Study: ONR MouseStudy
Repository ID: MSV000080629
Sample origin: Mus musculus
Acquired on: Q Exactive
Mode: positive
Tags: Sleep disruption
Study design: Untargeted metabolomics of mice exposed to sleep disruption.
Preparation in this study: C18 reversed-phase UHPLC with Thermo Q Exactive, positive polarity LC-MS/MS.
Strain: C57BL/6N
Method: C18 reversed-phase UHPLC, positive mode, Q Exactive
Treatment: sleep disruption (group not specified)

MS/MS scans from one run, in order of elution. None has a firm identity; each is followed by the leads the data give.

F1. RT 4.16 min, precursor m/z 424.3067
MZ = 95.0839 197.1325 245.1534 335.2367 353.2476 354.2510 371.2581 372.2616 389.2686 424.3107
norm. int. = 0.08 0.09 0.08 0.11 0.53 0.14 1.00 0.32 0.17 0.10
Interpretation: Likely 3-Dehydrocholic acid, CC(CCC(=O)O)C1CCC2C3C(O)CC4CC(=O)CCC4(C)C3CC(O)C12C or a close isomer (C24H38O5, [M+NH4]+). Class: Steroids and steroid derivatives. (p = 0.86).
Fragment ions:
m/z 197.1325 C15H17+
m/z 335.2367 C24H31O+ (loss of H11NO4)
m/z 353.2476 C24H33O2+ (loss of H9NO3)
m/z 371.2581 C24H35O3+ (loss of 2 H2O + NH3)
m/z 389.2686 C24H37O4+ (loss of H2O + NH3)
m/z 424.3107 C24H42NO5+ (precursor)
Candidates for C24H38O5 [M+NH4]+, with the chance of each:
0.38 3-Dehydrocholic acid, CC(CCC(=O)O)C1CCC2C3C(O)CC4CC(=O)CCC4(C)C3CC(O)C12C
0.62 something else

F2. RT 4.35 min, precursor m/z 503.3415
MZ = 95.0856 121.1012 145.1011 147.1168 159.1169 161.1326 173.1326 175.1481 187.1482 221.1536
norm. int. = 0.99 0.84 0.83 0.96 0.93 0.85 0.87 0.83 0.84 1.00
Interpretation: Fragments with one fitting formula: 173.1326 C13H17+, 161.1326 C12H17+, 159.1169 C12H15+, 147.1168 C11H15+, 145.1011 C11H13+, 95.0856 C7H11+.

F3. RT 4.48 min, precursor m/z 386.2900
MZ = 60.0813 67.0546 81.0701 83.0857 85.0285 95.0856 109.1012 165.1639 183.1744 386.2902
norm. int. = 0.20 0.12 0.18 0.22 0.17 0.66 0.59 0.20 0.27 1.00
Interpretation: Ion C21H40NO5+, likely [M+H]+ of C21H39NO5; structure open. (p = 0.84).
Fragment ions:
m/z 60.0813 C3H10N+
m/z 67.0546 C5H7+
m/z 81.0701 C6H9+
m/z 83.0857 C6H11+
m/z 85.0285 C4H5O2+
m/z 95.0856 C7H11+
m/z 109.1012 C8H13+
m/z 165.1639 C12H21+
m/z 183.1744 C12H23O+
m/z 386.2902 C21H40NO5+ (precursor)

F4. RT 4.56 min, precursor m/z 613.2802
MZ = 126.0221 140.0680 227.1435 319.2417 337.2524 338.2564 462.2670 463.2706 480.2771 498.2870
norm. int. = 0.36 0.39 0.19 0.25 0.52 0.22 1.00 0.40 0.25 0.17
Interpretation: Tentatively 3-Sulfocholyltaurine, CC(CCC(=O)NCCS(=O)(=O)O)C1CCC2C3C(O)CC4CC(OS(=O)(=O)O)CCC4(C)C3CC(O)C12C or a related isomer (C26H45NO10S2, [M+NH4]+). Class: Steroids and steroid derivatives. (p = 0.52).
Fragment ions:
m/z 126.0221 C2H8NO3S+
m/z 227.1435 C16H19O+
m/z 462.2670 C22H40NO9+ (loss of C4H9NOS2)
m/z 480.2771 C22H42NO10+ (loss of C4H7NS2)
Candidates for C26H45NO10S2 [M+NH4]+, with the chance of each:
0.28 3-Sulfocholyltaurine, CC(CCC(=O)NCCS(=O)(=O)O)C1CCC2C3C(O)CC4CC(OS(=O)(=O)O)CCC4(C)C3CC(O)C12C
0.14 CC(CCC(=O)NCCS(=O)(=O)O)C1CCC2C3C(OS(=O)(=O)O)CC4CC(O)CCC4(C)C3CC(O)C12C
0.03 CC(CCC(=O)NCCS(=O)(=O)O)C1CCC2C3C(O)CC4CC(O)CCC4(C)C3CC(OS(=O)(=O)O)C12C (in silico)
0.55 something else

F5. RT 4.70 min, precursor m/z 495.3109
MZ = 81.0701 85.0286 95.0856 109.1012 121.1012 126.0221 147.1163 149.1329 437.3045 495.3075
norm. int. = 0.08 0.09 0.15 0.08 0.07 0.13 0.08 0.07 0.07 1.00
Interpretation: Fragments with one fitting formula: 149.1329 C11H17+, 147.1163 C11H15+, 109.1012 C8H13+, 95.0856 C7H11+, 85.0286 C4H5O2+, 81.0701 C6H9+.

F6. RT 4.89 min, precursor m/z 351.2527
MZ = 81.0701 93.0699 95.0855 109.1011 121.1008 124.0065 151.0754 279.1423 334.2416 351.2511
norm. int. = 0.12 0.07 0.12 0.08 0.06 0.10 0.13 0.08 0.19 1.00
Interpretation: Ion C21H35O4+, likely [M+H]+ of C21H34O4; structure open. This scan alone may not settle the call. (p = 0.77).
Fragment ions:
m/z 81.0701 C6H9+
m/z 93.0699 C7H9+
m/z 95.0855 C7H11+
m/z 109.1011 C8H13+
m/z 151.0754 C9H11O2+
m/z 351.2511 C21H35O4+ (precursor)
